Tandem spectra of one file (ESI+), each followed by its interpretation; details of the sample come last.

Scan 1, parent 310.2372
    57.0707 | 39 C4H9+
    67.0550 | 28 C5H7+
    71.0863 | 29 C5H11+
    79.0550 | 17 C6H7+
    81.0705 | 41 C6H9+
    83.0862 | 18 C6H11+
    85.1017 | 11 C6H13+
    93.0705 | 24 C7H9+
    95.0861 | 29 C7H11+
    99.0809 | 25 C6H11O+
    107.0859 | 26 C8H11+
    109.1015 | 28 C8H13+
    119.0858 | 11 C9H11+ (loss of C9H21NO3)
    121.1016 | 14 C9H13+ (loss of C9H19NO3)
    123.0807 | 14 C8H11O+ (loss of C10H21NO2)
    123.1170 | 9 C9H15+ (loss of C9H17NO3)
    125.0964 | 20 C8H13O+ (loss of C10H19NO2)
    127.1117 | 16 C8H15O+ (loss of C10H17NO2)
    133.1014 | 28 C10H13+ (loss of C8H19NO3)
    135.1169 | 11 C10H15+ (loss of C8H17NO3)
    147.1170 | 12 C11H15+ (loss of C7H17NO3)
    151.1118 | 30 C10H15O+ (loss of C8H17NO2)
    165.1276 | 9 C11H17O+ (loss of C7H15NO2)
    168.1387 | 14 C10H18NO+ (loss of C8H14O2)
    177.1273 | 22 C12H17O+ (loss of C6H15NO2)
    179.1432 | 100 C12H19O+ (loss of C6H13NO2)
    247.2058 | 23 C17H27O+ (loss of CH5NO2)
    249.2211 | 10 C17H29O+ (loss of CH3NO2)
    254.8705 | 10
    275.2004 | 42 C18H27O2+ (loss of H2O + NH3)
    277.2162 | 86
    292.2266 | 16
    293.2109 | 68
    294.2426 | 43
    295.2267 | 31
    310.2356 | 27 precursor
-> Tentative composition C18H32NO3+. Confidence 0.81. tR 288 s.

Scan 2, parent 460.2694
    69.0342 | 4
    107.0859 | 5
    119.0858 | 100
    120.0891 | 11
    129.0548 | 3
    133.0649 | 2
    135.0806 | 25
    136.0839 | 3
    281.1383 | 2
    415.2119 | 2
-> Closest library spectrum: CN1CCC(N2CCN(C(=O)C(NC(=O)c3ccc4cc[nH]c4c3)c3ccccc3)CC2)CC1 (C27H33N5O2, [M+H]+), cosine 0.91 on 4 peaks; too weak to name it. Candidate ion formulas, none certain: C26H38NO6+ (score 0.78, explains 76%). If C26H38NO6+: main product ions: 135.0806 C9H11O+, 119.0858 C9H11+, 107.0859 C8H11+. tR 288 s.

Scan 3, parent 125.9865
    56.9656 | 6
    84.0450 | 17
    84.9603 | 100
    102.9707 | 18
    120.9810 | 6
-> Probably not a sample metabolite as such: calcium adduct ion, CaC3H4NO2+. Confidence 0.65. tR 289 s.

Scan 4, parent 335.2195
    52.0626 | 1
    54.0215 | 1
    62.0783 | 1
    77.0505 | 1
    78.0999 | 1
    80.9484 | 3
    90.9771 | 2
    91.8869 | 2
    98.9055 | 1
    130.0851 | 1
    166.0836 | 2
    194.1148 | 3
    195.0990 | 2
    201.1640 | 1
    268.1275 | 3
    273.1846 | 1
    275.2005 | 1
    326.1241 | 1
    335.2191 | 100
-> Composition C18H32NaO4+; not identified further. A better scan would help confirm this. tR 290 s.

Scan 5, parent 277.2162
    57.0707 | 40 C4H9+
    67.0550 | 54 C5H7+
    69.0706 | 25 C5H9+
    71.0863 | 13 C5H11+
    79.0549 | 28 C6H7+ (loss of C12H22O2)
    80.9485 | 100
    81.0705 | 64 C6H9+ (loss of C12H20O2)
    83.0863 | 21 C6H11+ (loss of C12H18O2)
    90.9772 | 26
    91.0548 | 11 C7H7+ (loss of C11H22O2)
    93.0704 | 52 C7H9+ (loss of C11H20O2)
    95.0861 | 69 C7H11+ (loss of C11H18O2)
    97.1016 | 16 C7H13+ (loss of C11H16O2)
    105.0704 | 23 C8H9+ (loss of C10H20O2)
    107.0859 | 44 C8H11+ (loss of C10H18O2)
    109.1015 | 35 C8H13+ (loss of C10H16O2)
    121.1014 | 40 C9H13+ (loss of C9H16O2)
    123.1172 | 26 C9H15+ (loss of C9H14O2)
    127.1116 | 15 C8H15O+ (loss of C10H14O)
    135.1170 | 39 C10H15+ (loss of C8H14O2)
    137.1324 | 15 C10H17+ (loss of C8H12O2)
    147.1170 | 18 C11H15+ (loss of C7H14O2)
    149.0233 | 37
    149.0962 | 26 C10H13O+ (loss of C8H16O)
    149.1326 | 15 C11H17+ (loss of C7H12O2)
    157.0494 | 14
    161.1327 | 28 C12H17+ (loss of C6H12O2)
    163.1481 | 23 C12H19+ (loss of C6H10O2)
    164.9302 | 21
    171.1172 | 11
    173.1329 | 16 C13H17+ (loss of C5H12O2)
    219.0567 | 58
    221.1538 | 14 C14H21O2+ (loss of C4H8)
    243.2103 | 16
    261.2211 | 26
    277.2162 | 68 precursor
-> Composition C18H29O2+; not identified further. Confidence 1.00. tR 291 s.

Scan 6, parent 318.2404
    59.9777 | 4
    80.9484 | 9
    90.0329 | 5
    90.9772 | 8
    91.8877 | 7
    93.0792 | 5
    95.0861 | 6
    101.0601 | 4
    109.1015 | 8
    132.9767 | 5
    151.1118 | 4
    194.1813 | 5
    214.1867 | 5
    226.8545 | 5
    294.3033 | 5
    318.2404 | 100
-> Composition C18H33NNaO2+; not identified further. This ion alone may not settle the call. tR 297 s.

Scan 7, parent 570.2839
    55.0550 | 8 C4H7+
    57.0343 | 9 C3H5O+
    67.0550 | 40 C5H7+
    69.0706 | 7 C5H9+
    79.0548 | 40 C6H7+
    81.0705 | 29 C6H9+
    88.0398 | 17 C3H6NO2+
    91.0547 | 38 C7H7+
    93.0704 | 39 C7H9+
    95.0497 | 4
    95.0860 | 19 C7H11+
    98.9846 | 7 H4O4P+
    105.0703 | 25 C8H9+
    106.0502 | 5 C3H8NO3+
    107.0858 | 19 C8H11+
    109.1015 | 7 C8H13+
    117.0701 | 16 C9H9+
    119.0857 | 23 C9H11+
    121.1014 | 11 C9H13+
    124.9376 | 10
    129.0700 | 7 C10H9+
    131.0856 | 22 C10H11+
    133.1012 | 15 C10H13+
    135.1169 | 4 C10H15+
    143.0856 | 7 C11H11+
    145.1012 | 11 C11H13+
    147.1169 | 6 C11H15+
    157.1013 | 6 C12H13+
    159.1169 | 6 C12H15+
    167.9796 | 11
    171.1167 | 6 C13H15+
    173.0209 | 3
    173.1325 | 4 C13H17+
    184.0733 | 10 C5H15NO4P+
    385.2735 | 100
    386.2769 | 31
-> Composition C28H45NO9P+; not identified further. Confidence 1.00. tR 301 s.

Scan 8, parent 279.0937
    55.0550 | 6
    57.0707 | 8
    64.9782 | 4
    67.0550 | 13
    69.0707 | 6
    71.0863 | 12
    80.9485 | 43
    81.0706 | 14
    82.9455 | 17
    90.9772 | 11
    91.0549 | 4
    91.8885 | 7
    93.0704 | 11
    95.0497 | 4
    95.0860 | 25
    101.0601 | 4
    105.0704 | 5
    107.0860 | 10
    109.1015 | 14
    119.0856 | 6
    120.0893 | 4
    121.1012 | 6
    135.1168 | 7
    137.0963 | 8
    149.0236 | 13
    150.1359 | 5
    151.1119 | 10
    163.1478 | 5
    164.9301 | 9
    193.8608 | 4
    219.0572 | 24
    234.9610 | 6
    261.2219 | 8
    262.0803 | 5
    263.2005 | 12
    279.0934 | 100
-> Tentative composition C18H16OP+. tR 293 s.

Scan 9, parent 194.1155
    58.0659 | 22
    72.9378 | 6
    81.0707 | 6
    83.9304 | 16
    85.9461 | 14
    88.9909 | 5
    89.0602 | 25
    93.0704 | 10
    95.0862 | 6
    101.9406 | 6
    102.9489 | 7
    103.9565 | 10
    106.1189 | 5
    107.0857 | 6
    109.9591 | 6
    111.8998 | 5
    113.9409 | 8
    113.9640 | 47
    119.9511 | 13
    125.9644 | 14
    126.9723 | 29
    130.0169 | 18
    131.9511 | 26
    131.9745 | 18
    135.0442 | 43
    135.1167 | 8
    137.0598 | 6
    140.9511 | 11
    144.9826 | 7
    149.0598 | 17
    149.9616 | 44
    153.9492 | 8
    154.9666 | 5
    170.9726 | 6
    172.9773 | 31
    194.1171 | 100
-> Likely inorganic or metal-containing ion. A better scan would help confirm this. Confidence 0.78. tR 287 s.

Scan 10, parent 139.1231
    56.9430 | 1
    56.9656 | 14
    70.0659 | 7 C4H8N+ (loss of C4H7N)
    70.9424 | 1
    72.0815 | 3 C4H10N+ (loss of C4H5N)
    72.9378 | 4
    74.0971 | 31 C4H12N+ (loss of C4H3N)
    79.0548 | 1
    81.0340 | 2
    81.0705 | 1
    83.0498 | 2
    85.0290 | 1
    90.9483 | 2
    91.8874 | 1
    93.0704 | 1
    95.0861 | 2 C7H11+ (loss of CH4N2)
    96.0812 | 3 C6H10N+ (loss of C2H5N)
    97.0654 | 2
    97.0766 | 3 C5H9N2+ (loss of C3H6)
    98.0969 | 10 C6H12N+ (loss of C2H3N)
    98.9618 | 3
    98.9847 | 2
    99.1004 | 1
    110.0839 | 1
    111.0920 | 4 C6H11N2+ (loss of C2H4)
    111.9686 | 4
    112.9672 | 2
    113.9641 | 11
    114.0893 | 1
    116.9722 | 7
    121.0400 | 2
    124.1123 | 3
    125.1078 | 2 C7H13N2+ (loss of CH2)
    129.9792 | 1
    131.9743 | 2
    139.1230 | 100 precursor
-> Tentative composition C8H15N2+. This spectrum alone may not be enough to confirm it. Confidence 0.73. tR 290 s.

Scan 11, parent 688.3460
    57.0344 | 6 C3H5O+
    63.0038 | 6
    63.0877 | 5
    67.0550 | 31 C5H7+
    69.0706 | 6 C5H9+
    79.0549 | 29 C6H7+
    81.0704 | 23 C6H9+
    89.0603 | 7 C4H9O2+
    91.0548 | 25 C7H7+
    91.8878 | 12
    93.0704 | 28 C7H9+
    95.0859 | 14 C7H11+
    105.0702 | 19 C8H9+
    107.0858 | 11 C8H11+
    109.1012 | 7 C8H13+
    117.0700 | 8 C9H9+
    119.0859 | 14 C9H11+
    120.9831 | 6
    121.1012 | 8 C9H13+
    131.0858 | 11 C10H11+
    142.1810 | 6
    145.1012 | 10 C11H13+
    156.8204 | 6
    157.1021 | 6 C12H13+
    164.9003 | 6
    188.0917 | 19 C8H14NO4+
    220.0369 | 59 C7H11NO5P+
    221.0407 | 8
    225.1534 | 7
    259.9891 | 6
    268.0579 | 9 C8H15NO7P+
    286.0683 | 11 C12H14O8+•
    324.2162 | 8
    385.2739 | 100 C25H37O3+
    386.2773 | 34
    441.2479 | 7
-> Tentatively CCC=CCC=CCC=CCC=CCC=CCC=CCCC(=O)OC(CO)COP(=O)(O)OCCNCC1(O)OCC(O)C(O)C1O or a related isomer (C33H54NO12P, [M+H]+). A better scan would help confirm this. Confidence 0.51. tR 294 s.
Ranked candidates for C33H54NO12P [M+H]+: CCC=CCC=CCC=CCC=CCC=CCC=CCCC(=O)OCC(O)COP(=O)(O)OCCNCC1(O)OCC(O)C(O)C1O (26%); CCC=CCC=CCC=CCC=CCC=CCC=CCCC(=O)OC(CO)COP(=O)(O)OCCNCC1(O)OCC(O)C(O)C1O (21%); something else (53%)

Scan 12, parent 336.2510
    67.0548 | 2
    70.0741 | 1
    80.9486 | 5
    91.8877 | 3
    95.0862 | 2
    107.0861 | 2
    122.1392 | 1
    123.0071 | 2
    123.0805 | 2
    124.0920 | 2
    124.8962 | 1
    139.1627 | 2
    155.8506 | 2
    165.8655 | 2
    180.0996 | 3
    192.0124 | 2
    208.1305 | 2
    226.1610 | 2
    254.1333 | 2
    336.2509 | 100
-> Tentative composition C18H35NNaO3+. A better scan would help confirm this. tR 297 s.

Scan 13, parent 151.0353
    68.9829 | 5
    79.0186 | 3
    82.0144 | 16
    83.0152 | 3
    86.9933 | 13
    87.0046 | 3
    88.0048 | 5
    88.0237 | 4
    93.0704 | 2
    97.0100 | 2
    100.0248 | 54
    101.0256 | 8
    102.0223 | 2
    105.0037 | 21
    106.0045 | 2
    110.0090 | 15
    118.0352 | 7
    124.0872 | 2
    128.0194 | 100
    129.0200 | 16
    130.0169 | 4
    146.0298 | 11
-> Probably not a sample metabolite as such: magnesium adduct ion, MgC5H7N2O2+. Confidence 0.79. tR 289 s.

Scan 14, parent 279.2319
    55.0551 | 16 C4H7+
    57.0708 | 22 C4H9+
    58.9479 | 8
    64.9782 | 12
    67.0550 | 31 C5H7+
    69.0707 | 12 C5H9+
    71.0863 | 19 C5H11+
    79.0549 | 15 C6H7+
    80.9485 | 100
    81.0705 | 70 C6H9+ (loss of C12H22O2)
    81.9404 | 11
    82.9456 | 35
    83.0862 | 10 C6H11+ (loss of C12H20O2)
    90.9771 | 20
    93.0704 | 36 C7H9+ (loss of C11H22O2)
    95.0861 | 50 C7H11+ (loss of C11H20O2)
    97.1017 | 19 C7H13+ (loss of C11H18O2)
    107.0861 | 25 C8H11+ (loss of C10H20O2)
    109.1015 | 33 C8H13+ (loss of C10H18O2)
    113.0892 | 10
    121.1015 | 29 C9H13+ (loss of C9H18O2)
    123.1214 | 11
    131.0857 | 11 C10H11+ (loss of C8H20O2)
    135.1170 | 16 C10H15+ (loss of C8H16O2)
    137.1327 | 20 C10H17+ (loss of C8H14O2)
    147.1171 | 16 C11H15+ (loss of C7H16O2)
    149.0234 | 37
    149.0964 | 17 C10H13O+ (loss of C8H18O)
    157.8202 | 12
    164.9303 | 32
    216.9513 | 14
    219.0570 | 60
    220.0600 | 12
    243.2105 | 11 C18H27+ (loss of 2 H2O)
    243.2917 | 10
    279.2318 | 10 precursor
-> Composition C18H31O2+; not identified further. Confidence 1.00. tR 290 s.

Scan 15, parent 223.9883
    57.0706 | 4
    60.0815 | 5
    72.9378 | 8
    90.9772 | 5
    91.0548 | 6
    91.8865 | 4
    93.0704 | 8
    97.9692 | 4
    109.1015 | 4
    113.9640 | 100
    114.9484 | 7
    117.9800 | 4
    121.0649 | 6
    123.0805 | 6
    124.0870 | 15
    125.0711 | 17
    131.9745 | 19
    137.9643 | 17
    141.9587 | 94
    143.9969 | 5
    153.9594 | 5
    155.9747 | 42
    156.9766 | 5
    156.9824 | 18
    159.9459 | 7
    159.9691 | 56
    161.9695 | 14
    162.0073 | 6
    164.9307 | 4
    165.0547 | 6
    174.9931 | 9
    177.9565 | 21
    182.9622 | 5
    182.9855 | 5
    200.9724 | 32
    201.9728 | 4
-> Likely inorganic or metal-containing ion. Confidence 0.80. tR 298 s.

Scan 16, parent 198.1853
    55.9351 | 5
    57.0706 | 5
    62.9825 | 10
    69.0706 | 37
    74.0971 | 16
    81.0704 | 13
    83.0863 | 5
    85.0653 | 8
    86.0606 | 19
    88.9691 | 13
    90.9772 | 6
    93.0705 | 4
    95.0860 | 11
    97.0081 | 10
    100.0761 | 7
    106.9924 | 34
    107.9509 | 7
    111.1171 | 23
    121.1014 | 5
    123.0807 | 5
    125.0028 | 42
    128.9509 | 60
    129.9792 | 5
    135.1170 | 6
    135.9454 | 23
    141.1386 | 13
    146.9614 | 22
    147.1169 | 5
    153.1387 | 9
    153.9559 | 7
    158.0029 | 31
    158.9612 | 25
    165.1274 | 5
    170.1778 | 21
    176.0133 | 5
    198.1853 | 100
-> Likely inorganic or metal-containing ion. A better scan would help confirm this. Confidence 0.78. tR 288 s.

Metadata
Species: Homo sapiens
Acquired on: Q Exactive
Study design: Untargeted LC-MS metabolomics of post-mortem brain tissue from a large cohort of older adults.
Sample: material: brain tissue
Data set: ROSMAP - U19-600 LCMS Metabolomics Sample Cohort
Tags: brain
MassIVE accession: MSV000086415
